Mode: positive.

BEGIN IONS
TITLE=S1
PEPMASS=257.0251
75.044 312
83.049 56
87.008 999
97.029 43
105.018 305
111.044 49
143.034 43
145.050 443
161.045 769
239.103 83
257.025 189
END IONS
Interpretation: By mass alone: 161.045 C6H9O5+, 145.050 C6H9O4+, 105.018 C3H5O4+, 87.008 C3H3O3+. No formula scored well. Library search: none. Elutes at 53 s.

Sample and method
Source given for the study: environmental samples
MS platform: Q Exactive
Preparation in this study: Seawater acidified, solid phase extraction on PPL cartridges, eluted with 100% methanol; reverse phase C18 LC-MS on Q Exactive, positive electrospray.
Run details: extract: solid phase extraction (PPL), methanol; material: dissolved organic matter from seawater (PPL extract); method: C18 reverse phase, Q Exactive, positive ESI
Dataset: Lab ETNP 2017 and 2018
Tags: DOM, marine metabolomes
Accession: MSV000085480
